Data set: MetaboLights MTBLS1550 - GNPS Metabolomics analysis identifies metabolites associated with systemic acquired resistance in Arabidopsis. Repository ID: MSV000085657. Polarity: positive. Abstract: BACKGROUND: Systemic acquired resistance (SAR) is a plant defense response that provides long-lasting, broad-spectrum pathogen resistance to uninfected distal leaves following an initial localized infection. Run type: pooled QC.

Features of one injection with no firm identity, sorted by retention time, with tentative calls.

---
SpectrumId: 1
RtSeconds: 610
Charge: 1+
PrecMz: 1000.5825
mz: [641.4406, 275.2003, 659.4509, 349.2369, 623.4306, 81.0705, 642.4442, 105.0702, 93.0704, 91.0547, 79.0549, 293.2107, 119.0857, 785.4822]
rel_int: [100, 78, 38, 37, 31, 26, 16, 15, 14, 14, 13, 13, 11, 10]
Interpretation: Best ion formula, uncertain: C51H86NO18+.
Fragment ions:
  79.0549 = C6H7+
  81.0705 = C6H9+
  91.0547 = C7H7+
  93.0704 = C7H9+
  105.0702 = C8H9+
  119.0857 = C9H11+
  275.2003 = C18H27O2+
  623.4306 = C39H59O6+
  641.4406 = C39H61O7+

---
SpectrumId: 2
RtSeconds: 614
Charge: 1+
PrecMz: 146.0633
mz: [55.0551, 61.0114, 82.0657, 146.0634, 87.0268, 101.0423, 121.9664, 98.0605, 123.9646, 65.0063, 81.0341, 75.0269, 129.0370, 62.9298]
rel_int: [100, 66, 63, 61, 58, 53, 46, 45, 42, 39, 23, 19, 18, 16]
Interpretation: Tentatively 5-methylsulfinylpentyl nitrile, C[S+]([O-])CCCCC#N (C6H11NOS, [M+H]+).
Fragment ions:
  55.0551 = C4H7+ (loss of C2H5NOS)
  61.0114 = C2H5S+ (loss of C4H7NO)
  65.0063 = CH5OS+ (loss of C5H7N)
  75.0269 = C3H7S+ (loss of C3H5NO)
  81.0341 = C5H5O+ (loss of CH7NS)
  82.0657 = C5H8N+ (loss of CH4OS)
  87.0268 = C4H7S+ (loss of C2H5NO)
  98.0605 = C5H8NO+ (loss of CH4S)
  101.0423 = C5H9S+ (loss of CH3NO)
  129.0370 = C6H9OS+ (loss of NH3)
  146.0634 = C6H12NOS+ precursor
Candidates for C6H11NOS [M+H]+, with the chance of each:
  54% 5-methylsulfinylpentyl nitrile, C[S+]([O-])CCCCC#N
  46% none of these

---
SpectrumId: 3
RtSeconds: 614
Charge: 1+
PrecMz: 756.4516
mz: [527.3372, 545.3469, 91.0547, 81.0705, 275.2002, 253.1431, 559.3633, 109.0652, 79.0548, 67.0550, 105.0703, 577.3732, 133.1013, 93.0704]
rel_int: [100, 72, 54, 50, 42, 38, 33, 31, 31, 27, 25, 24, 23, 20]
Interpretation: Best ion formula, uncertain: C39H66NO13+.
Fragment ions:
  67.0550 = C5H7+
  79.0548 = C6H7+
  81.0705 = C6H9+
  91.0547 = C7H7+
  93.0704 = C7H9+
  105.0703 = C8H9+
  109.0652 = C7H9O+
  133.1013 = C10H13+
  253.1431 = C14H21O4+
  545.3469 = C32H49O7+
  559.3633 = C33H51O7+
  577.3732 = C33H53O8+

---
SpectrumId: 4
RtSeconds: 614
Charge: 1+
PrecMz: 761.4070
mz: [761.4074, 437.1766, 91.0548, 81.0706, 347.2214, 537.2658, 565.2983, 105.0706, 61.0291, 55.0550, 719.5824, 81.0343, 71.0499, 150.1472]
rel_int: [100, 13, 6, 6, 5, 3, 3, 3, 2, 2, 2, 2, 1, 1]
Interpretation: Best ion formula, uncertain: C39H62NaO13+. This scan alone may not settle the call.
Fragment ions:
  55.0550 = C4H7+
  61.0291 = C2H5O2+
  71.0499 = C4H7O+
  81.0343 = C5H5O+
  81.0706 = C6H9+
  91.0548 = C7H7+
  105.0706 = C8H9+
  347.2214 = C21H31O4+
  565.2983 = C28H46NaO10+
  761.4074 = C39H62NaO13+ precursor
Candidates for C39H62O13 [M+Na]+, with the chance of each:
  10% CCCCCCCC(=O)OC1C(=CC(=O)OC)CC2CC(C(C)O)OC(=O)CC(O)CC3CCCC(CC4CCOC(C=CC(C)(C)C1(O)O2)O4)O3
  5% C=C1CC(O)CC2CCCC(O)(CC3CCOC(C=CC(C)(C)C4(O)OC(CC(=CC(=O)OC)C4OC(=O)CCCCCCC)CC(CO)O1)O3)O2
  5% CCCCCCCC(=O)OC1C(=CC(=O)OC)CC2CC(C(C)O)OC(=O)CCC(O)C3CCCC(CC4CCOC(C=CC(C)(C)C1(O)O2)O4)O3
  4% CCCCCCCC(=O)OC1C(=CC(=O)OC)CC2CC(CO)OC(=O)CC(O)CC3CCCC(O)(CC4CCCC(C=CC(C)(C)C1(O)O2)O4)O3
  76% none of these

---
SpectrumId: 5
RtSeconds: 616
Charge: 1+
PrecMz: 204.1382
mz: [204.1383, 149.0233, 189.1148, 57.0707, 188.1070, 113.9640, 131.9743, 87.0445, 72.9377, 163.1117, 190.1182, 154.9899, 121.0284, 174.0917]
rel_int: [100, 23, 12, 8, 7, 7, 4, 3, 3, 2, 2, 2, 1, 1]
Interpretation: Best ion formula, uncertain: C13H18NO+.

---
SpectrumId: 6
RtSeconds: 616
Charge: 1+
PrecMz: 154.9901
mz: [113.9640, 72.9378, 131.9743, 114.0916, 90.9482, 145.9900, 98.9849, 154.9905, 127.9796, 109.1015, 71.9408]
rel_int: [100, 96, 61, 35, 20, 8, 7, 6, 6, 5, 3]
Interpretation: Reads as inorganic or metal-containing ion.

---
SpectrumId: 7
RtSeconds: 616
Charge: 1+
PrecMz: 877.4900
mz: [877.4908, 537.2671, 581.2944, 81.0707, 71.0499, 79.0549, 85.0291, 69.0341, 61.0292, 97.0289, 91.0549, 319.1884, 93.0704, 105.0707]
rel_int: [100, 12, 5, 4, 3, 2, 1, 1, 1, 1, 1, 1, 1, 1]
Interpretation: Low-mass fragments fit 105.0707 C8H9+, 97.0289 C5H5O2+, 93.0704 C7H9+, 91.0549 C7H7+, 85.0291 C4H5O2+, 79.0549 C6H7+, 69.0341 C4H5O+.

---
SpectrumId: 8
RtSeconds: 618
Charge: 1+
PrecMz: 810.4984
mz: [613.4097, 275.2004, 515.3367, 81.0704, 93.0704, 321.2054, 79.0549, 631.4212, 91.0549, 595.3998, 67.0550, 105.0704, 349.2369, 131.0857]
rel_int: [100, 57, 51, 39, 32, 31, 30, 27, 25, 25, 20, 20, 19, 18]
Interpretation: Ion C43H72NO13+, likely [M+NH4]+ of C43H68O13; structure open.
Fragment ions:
  67.0550 = C5H7+
  79.0549 = C6H7+
  81.0704 = C6H9+
  91.0549 = C7H7+
  93.0704 = C7H9+
  105.0704 = C8H9+
  131.0857 = C10H11+
  275.2004 = C18H27O2+
  515.3367 = C31H47O6+
  613.4097 = C37H57O7+
  631.4212 = C37H59O8+

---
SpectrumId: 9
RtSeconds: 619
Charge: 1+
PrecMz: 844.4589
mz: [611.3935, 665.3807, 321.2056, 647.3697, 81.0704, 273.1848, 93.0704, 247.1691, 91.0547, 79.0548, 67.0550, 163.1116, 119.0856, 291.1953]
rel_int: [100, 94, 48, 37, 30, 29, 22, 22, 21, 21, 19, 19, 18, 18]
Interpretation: Low-mass fragments fit 119.0856 C9H11+, 93.0704 C7H9+, 91.0547 C7H7+, 81.0704 C6H9+, 79.0548 C6H7+.

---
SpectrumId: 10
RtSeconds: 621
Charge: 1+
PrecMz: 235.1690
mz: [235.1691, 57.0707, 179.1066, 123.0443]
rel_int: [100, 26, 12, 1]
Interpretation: Likely 3,5-Ditert-butyl-4-hydroxybenzaldehyde, CC(C)(C)c1cc(C=O)cc(C(C)(C)C)c1O (C15H22O2, [M+H]+).
Fragment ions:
  57.0707 = C4H9+ from *C(C)(C)C
  179.1066 = C11H15O2+ from *c1cc(C=O)cc(C(C)(C)C)c1O
  235.1691 = C15H23O2+ precursor
Candidates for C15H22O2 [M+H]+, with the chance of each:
  82% 3,5-Ditert-butyl-4-hydroxybenzaldehyde, CC(C)(C)c1cc(C=O)cc(C(C)(C)C)c1O
  6% 3,5-Di-tert-butylsalicylaldehyde, CC(C)(C)c1cc(C=O)c(O)c(C(C)(C)C)c1
  12% none of these

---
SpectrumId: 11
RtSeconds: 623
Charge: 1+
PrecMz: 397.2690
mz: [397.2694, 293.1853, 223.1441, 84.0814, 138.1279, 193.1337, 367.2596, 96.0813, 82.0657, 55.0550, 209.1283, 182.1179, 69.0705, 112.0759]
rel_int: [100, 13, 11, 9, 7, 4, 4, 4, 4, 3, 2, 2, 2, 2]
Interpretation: Ion C21H37N2O5+, likely [M+H]+ of C21H36N2O5; structure open.
Fragment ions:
  55.0550 = C4H7+
  69.0705 = C5H9+
  82.0657 = C5H8N+
  84.0814 = C5H10N+
  96.0813 = C6H10N+
  112.0759 = C6H10NO+
  138.1279 = C9H16N+
  182.1179 = C10H16NO2+
  193.1337 = C11H17N2O+
  209.1283 = C11H17N2O2+
  223.1441 = C12H19N2O2+
  367.2596 = C20H35N2O4+ (loss of CH2O)
  397.2694 = C21H37N2O5+ precursor

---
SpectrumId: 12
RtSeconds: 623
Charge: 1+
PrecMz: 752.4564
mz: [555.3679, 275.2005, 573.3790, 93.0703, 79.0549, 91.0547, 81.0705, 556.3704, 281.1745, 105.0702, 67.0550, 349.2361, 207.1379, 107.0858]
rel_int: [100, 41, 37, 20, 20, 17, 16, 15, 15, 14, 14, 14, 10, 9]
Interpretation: Best ion formula, uncertain: C40H66NO12+.
Fragment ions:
  67.0550 = C5H7+
  79.0549 = C6H7+
  81.0705 = C6H9+
  91.0547 = C7H7+
  93.0703 = C7H9+
  105.0702 = C8H9+
  107.0858 = C8H11+
  207.1379 = C13H19O2+
  275.2005 = C18H27O2+
  281.1745 = C16H25O4+
  555.3679 = C34H51O6+
  573.3790 = C34H53O7+

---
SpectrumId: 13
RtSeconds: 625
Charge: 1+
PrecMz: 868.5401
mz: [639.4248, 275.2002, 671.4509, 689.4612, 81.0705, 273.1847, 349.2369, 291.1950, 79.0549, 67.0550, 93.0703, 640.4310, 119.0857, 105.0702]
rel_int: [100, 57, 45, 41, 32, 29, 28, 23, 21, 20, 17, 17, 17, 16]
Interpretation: Ion C46H78NO14+, likely [M+NH4]+ of C46H74O14; structure open.

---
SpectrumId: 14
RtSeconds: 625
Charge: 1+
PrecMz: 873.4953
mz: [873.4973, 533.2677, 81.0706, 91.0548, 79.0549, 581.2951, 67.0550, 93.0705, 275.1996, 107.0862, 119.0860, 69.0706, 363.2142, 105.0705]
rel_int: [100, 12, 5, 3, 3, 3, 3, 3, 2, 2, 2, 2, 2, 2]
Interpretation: Ion C46H74NaO14+, likely [M+Na]+ of C46H74O14; structure open. Another ion of the same compound would help confirm this.
Fragment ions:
  67.0550 = C5H7+
  69.0706 = C5H9+
  79.0549 = C6H7+
  81.0706 = C6H9+
  91.0548 = C7H7+
  93.0705 = C7H9+
  105.0705 = C8H9+
  107.0862 = C8H11+
  119.0860 = C9H11+
  275.1996 = C16H28NaO2+
  363.2142 = C19H32NaO5+
  873.4973 = C46H74NaO14+ precursor

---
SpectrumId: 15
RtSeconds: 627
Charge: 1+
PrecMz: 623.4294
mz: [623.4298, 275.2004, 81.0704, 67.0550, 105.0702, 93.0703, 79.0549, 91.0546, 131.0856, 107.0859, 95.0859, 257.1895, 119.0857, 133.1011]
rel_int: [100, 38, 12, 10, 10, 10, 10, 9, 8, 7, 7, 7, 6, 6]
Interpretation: Best ion formula, uncertain: C39H59O6+. Another ion of the same compound would help confirm this.
Fragment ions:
  67.0550 = C5H7+
  79.0549 = C6H7+
  81.0704 = C6H9+
  91.0546 = C7H7+
  93.0703 = C7H9+
  95.0859 = C7H11+
  105.0702 = C8H9+
  107.0859 = C8H11+
  119.0857 = C9H11+
  131.0856 = C10H11+
  133.1011 = C10H13+
  275.2004 = C18H27O2+
  623.4298 = C39H59O6+ precursor

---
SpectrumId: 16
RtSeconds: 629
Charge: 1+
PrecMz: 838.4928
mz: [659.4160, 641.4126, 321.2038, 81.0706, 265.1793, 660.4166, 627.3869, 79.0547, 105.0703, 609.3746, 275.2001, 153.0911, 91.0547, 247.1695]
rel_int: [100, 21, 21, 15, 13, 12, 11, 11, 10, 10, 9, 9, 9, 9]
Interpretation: Low-mass fragments fit 105.0703 C8H9+, 91.0547 C7H7+, 81.0706 C6H9+, 79.0547 C6H7+.

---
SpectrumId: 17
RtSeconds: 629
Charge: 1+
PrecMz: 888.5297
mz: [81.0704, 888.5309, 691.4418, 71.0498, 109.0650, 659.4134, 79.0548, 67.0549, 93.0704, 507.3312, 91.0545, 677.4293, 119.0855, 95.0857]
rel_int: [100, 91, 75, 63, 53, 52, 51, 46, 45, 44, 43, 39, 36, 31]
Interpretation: Best ion formula, uncertain: C45H78NO16+.
Fragment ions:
  67.0549 = C5H7+
  71.0498 = C4H7O+
  79.0548 = C6H7+
  81.0704 = C6H9+
  91.0545 = C7H7+
  93.0704 = C7H9+
  95.0857 = C7H11+
  109.0650 = C7H9O+
  119.0855 = C9H11+
  507.3312 = C29H47O7+
  677.4293 = C38H61O10+
  691.4418 = C39H63O10+
  888.5309 = C45H78NO16+ precursor

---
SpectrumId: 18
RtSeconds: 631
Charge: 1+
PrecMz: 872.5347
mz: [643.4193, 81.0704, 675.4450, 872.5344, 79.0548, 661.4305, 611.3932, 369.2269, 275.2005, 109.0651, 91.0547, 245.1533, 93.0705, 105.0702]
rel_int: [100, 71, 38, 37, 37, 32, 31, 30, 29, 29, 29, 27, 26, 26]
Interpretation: Low-mass fragments fit 109.0651 C7H9O+, 105.0702 C8H9+, 93.0705 C7H9+, 91.0547 C7H7+, 81.0704 C6H9+, 79.0548 C6H7+.

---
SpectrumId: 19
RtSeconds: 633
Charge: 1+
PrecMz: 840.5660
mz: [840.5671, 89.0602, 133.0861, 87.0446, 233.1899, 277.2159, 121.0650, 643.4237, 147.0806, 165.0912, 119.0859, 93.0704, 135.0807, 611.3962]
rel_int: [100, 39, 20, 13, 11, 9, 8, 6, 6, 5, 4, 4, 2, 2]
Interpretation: Ion C42H82NO15+, likely [M+NH4]+ of C42H78O15; structure open.
Fragment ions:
  87.0446 = C4H7O2+
  89.0602 = C4H9O2+
  93.0704 = C7H9+
  119.0859 = C9H11+
  121.0650 = C8H9O+
  133.0861 = C6H13O3+
  135.0807 = C9H11O+
  147.0806 = C10H11O+
  165.0912 = C10H13O2+
  233.1899 = C16H25O+
  277.2159 = C18H29O2+
  840.5671 = C42H82NO15+ precursor
Candidates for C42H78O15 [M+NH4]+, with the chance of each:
  30% Triton X-100.14, CC(C)(C)CC(C)(C)c1ccc(OCCOCCOCCOCCOCCOCCOCCOCCOCCOCCOCCOCCOCCOCCO)cc1
  15% CCCCCCCCc1ccc(OCCOCCOCCOCCOCCOCCOCCOCCOCCOCCOCCOCCOCCOCCO)cc1
  55% none of these

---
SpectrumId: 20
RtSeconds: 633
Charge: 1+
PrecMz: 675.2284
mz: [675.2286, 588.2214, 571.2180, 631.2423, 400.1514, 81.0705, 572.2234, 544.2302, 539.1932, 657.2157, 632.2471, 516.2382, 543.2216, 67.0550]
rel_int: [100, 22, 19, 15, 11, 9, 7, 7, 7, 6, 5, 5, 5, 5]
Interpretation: Candidate ion formulas, none certain: C34H35N4O11+ (score 0.37, explains 78%). Losses from the precursor: CO2 to 631.2423. Low-mass fragments fit 81.0705 C6H9+.

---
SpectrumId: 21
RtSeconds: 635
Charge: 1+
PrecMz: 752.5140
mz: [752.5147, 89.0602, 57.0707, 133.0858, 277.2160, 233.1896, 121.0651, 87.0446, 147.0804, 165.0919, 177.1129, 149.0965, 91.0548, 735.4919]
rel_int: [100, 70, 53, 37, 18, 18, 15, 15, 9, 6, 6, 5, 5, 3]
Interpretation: Likely CC(C)(C)CC(C)(C)c1ccc(OCCOCCOCCOCCOCCOCCOCCOCCOCCOCCOCCOCCO)cc1 (C38H70O13, [M+NH4]+). Likely class: Benzene and substituted derivatives.
Fragment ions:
  57.0707 = C4H9+ from *C(C)(C)C
  87.0446 = C4H7O2+
  89.0602 = C4H9O2+ from *CCOCCO
  91.0548 = C7H7+
  121.0651 = C8H9O+
  133.0858 = C6H13O3+ from *CCOCCOCCO
  147.0804 = C10H11O+
  149.0965 = C10H13O+
  165.0919 = C10H13O2+
  177.1129 = C8H17O4+ from *CCOCCOCCOCCO
  233.1896 = C16H25O+ from *CCOc1ccc(C(C)(C)CC(C)(C)C)cc1
  277.2160 = C18H29O2+ from *CCOCCOc1ccc(C(C)(C)CC(C)(C)C)cc1
  735.4919 = C38H71O13+ (loss of NH3)
  752.5147 = C38H74NO13+ precursor
Candidates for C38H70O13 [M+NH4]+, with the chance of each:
  75% CC(C)(C)CC(C)(C)c1ccc(OCCOCCOCCOCCOCCOCCOCCOCCOCCOCCOCCOCCO)cc1
  4% CCCCCCCCc1ccc(OCCOCCOCCOCCOCCOCCOCCOCCOCCOCCOCCOCCO)cc1
  21% none of these

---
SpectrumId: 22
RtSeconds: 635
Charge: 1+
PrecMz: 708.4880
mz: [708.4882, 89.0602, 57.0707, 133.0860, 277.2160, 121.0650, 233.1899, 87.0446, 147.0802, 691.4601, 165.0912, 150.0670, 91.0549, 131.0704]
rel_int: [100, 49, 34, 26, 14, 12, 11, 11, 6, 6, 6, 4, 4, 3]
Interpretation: Likely Octoxynol-11, CC(C)(C)CC(C)(C)c1ccc(OCCOCCOCCOCCOCCOCCOCCOCCOCCOCCOCCO)cc1 (C36H66O12, [M+NH4]+). Likely class: Benzene and substituted derivatives.
Fragment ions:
  57.0707 = C4H9+ from *C(C)(C)C
  87.0446 = C4H7O2+
  89.0602 = C4H9O2+ from *CCOCCO
  91.0549 = C7H7+
  121.0650 = C8H9O+
  131.0704 = C6H11O3+
  133.0860 = C6H13O3+ from *CCOCCOCCO
  147.0802 = C10H11O+
  165.0912 = C10H13O2+
  233.1899 = C16H25O+ from *CCOc1ccc(C(C)(C)CC(C)(C)C)cc1
  277.2160 = C18H29O2+ from *CCOCCOc1ccc(C(C)(C)CC(C)(C)C)cc1
  708.4882 = C36H70NO12+ precursor
Candidates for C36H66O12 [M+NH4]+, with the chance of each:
  75% Octoxynol-11, CC(C)(C)CC(C)(C)c1ccc(OCCOCCOCCOCCOCCOCCOCCOCCOCCOCCOCCO)cc1
  3% CCCCCCCCc1ccc(OCCOCCOCCOCCOCCOCCOCCOCCOCCOCCOCCO)cc1
  22% none of these

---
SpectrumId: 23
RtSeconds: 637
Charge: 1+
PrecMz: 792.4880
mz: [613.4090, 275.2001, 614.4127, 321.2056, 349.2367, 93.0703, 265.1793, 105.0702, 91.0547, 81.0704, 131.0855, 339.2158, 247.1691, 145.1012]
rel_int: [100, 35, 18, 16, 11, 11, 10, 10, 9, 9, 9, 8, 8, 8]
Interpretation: Best ion formula, uncertain: C43H70NO12+.

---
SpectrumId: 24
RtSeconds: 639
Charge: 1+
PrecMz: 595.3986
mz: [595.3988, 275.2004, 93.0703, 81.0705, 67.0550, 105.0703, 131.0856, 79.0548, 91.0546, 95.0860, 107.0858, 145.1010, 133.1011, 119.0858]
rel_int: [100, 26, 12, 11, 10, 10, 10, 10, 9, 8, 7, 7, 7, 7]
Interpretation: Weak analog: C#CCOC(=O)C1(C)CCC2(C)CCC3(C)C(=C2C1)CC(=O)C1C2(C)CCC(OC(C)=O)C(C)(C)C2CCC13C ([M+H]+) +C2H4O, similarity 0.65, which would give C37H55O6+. Candidate ion formulas, none certain: C37H55O6+ (score 0.79, explains 83%). Under C37H55O6+: main product ions: 275.2004 C18H27O2+, 145.1010 C11H13+, 133.1011 C10H13+, 131.0856 C10H11+, 119.0858 C9H11+, 107.0858 C8H11+, 105.0703 C8H9+, 95.0860 C7H11+, 93.0703 C7H9+, 91.0546 C7H7+, 81.0705 C6H9+, 79.0548 C6H7+, 67.0550 C5H7+.

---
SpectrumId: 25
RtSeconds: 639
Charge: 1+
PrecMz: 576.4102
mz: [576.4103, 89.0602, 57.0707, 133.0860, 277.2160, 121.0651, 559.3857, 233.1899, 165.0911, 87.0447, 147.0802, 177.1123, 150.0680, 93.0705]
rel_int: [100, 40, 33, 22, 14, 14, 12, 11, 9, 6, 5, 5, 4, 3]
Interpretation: Tentatively Anapoe-X-114, CC(C)(C)CC(C)(C)c1ccc(OCCOCCOCCOCCOCCOCCOCCOCCO)cc1 (C30H54O9, [M+NH4]+).
Fragment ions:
  57.0707 = C4H9+
  87.0447 = C4H7O2+
  89.0602 = C4H9O2+
  93.0705 = C7H9+
  121.0651 = C8H9O+
  133.0860 = C6H13O3+
  147.0802 = C10H11O+
  165.0911 = C10H13O2+
  177.1123 = C8H17O4+
  233.1899 = C16H25O+
  277.2160 = C18H29O2+
  559.3857 = C30H55O9+ (loss of NH3)
  576.4103 = C30H58NO9+ precursor
Candidates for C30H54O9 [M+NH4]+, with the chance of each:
  53% Anapoe-X-114, CC(C)(C)CC(C)(C)c1ccc(OCCOCCOCCOCCOCCOCCOCCOCCO)cc1
  11% CCCCCCCCc1ccc(OCCOCCOCCOCCOCCOCCOCCOCCO)cc1
  36% none of these

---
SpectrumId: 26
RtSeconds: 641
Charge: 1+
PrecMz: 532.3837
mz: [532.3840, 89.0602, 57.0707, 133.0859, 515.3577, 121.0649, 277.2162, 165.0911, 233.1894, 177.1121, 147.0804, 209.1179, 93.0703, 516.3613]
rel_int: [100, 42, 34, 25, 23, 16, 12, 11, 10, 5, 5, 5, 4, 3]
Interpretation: Likely CC(C)(C)CC(C)(C)c1ccc(OCCOCCOCCOCCOCCOCCOCCO)cc1 (C28H50O8, [M+NH4]+). Likely class: Benzene and substituted derivatives.
Fragment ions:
  57.0707 = C4H9+ from *C(C)(C)C
  93.0703 = C7H9+
  121.0649 = C8H9O+
  147.0804 = C10H11O+
  165.0911 = C10H13O2+
  209.1179 = C12H17O3+
  277.2162 = C18H29O2+ from *CCOCCOc1ccc(C(C)(C)CC(C)(C)C)cc1
  515.3577 = C28H51O8+ (loss of NH3)
  532.3840 = C28H54NO8+ precursor
Candidates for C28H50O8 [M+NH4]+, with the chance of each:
  77% CC(C)(C)CC(C)(C)c1ccc(OCCOCCOCCOCCOCCOCCOCCO)cc1
  23% none of these

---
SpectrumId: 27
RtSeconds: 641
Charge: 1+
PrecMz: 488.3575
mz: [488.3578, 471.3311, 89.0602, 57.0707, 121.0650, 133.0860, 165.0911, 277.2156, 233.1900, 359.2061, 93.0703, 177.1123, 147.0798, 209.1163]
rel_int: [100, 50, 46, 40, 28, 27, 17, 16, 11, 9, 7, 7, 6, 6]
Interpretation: Likely CC(C)(C)CC(C)(C)c1ccc(OCCOCCOCCOCCOCCOCCO)cc1 (C26H46O7, [M+NH4]+). Likely class: Benzene and substituted derivatives.
Fragment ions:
  57.0707 = C4H9+ from *C(C)(C)C
  93.0703 = C7H9+
  121.0650 = C8H9O+
  147.0798 = C10H11O+
  165.0911 = C10H13O2+
  233.1900 = C16H25O+ from *CCOc1ccc(C(C)(C)CC(C)(C)C)cc1
  359.2061 = C18H31O7+ from *c1ccc(OCCOCCOCCOCCOCCOCCO)cc1
  471.3311 = C26H47O7+ (loss of NH3)
  488.3578 = C26H50NO7+ precursor
Candidates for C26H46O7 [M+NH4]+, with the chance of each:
  78% CC(C)(C)CC(C)(C)c1ccc(OCCOCCOCCOCCOCCOCCO)cc1
  22% none of these

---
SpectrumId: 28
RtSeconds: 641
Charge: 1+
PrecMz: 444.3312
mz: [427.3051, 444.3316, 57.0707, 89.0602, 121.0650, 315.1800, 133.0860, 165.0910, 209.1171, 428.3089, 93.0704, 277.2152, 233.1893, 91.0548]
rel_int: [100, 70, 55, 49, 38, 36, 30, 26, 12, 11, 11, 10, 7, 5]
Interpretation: Likely CC(C)(C)CC(C)(C)c1ccc(OCCOCCOCCOCCOCCO)cc1 (C24H42O6, [M+NH4]+). Likely class: Benzene and substituted derivatives.
Fragment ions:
  57.0707 = C4H9+ from *C(C)(C)C
  91.0548 = C7H7+
  93.0704 = C7H9+
  121.0650 = C8H9O+
  165.0910 = C10H13O2+
  209.1171 = C12H17O3+
  315.1800 = C16H27O6+ from *c1ccc(OCCOCCOCCOCCOCCO)cc1
  427.3051 = C24H43O6+ (loss of NH3)
  444.3316 = C24H46NO6+ precursor
Candidates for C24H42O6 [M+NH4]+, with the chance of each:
  76% CC(C)(C)CC(C)(C)c1ccc(OCCOCCOCCOCCOCCO)cc1
  24% none of these

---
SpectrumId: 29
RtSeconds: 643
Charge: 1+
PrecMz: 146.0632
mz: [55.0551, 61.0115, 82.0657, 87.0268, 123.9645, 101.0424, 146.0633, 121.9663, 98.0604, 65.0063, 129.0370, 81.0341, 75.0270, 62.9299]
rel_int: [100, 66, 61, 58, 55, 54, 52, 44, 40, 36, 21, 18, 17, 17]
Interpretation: Tentatively 5-methylsulfinylpentyl nitrile, C[S+]([O-])CCCCC#N (C6H11NOS, [M+H]+).
Fragment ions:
  55.0551 = C4H7+ (loss of C2H5NOS)
  61.0115 = C2H5S+ (loss of C4H7NO)
  65.0063 = CH5OS+ (loss of C5H7N)
  75.0270 = C3H7S+ (loss of C3H5NO)
  81.0341 = C5H5O+ (loss of CH7NS)
  82.0657 = C5H8N+ (loss of CH4OS)
  87.0268 = C4H7S+ (loss of C2H5NO)
  98.0604 = C5H8NO+ (loss of CH4S)
  101.0424 = C5H9S+ (loss of CH3NO)
  129.0370 = C6H9OS+ (loss of NH3)
  146.0633 = C6H12NOS+ precursor
Candidates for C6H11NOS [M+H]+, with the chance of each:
  54% 5-methylsulfinylpentyl nitrile, C[S+]([O-])CCCCC#N
  46% none of these
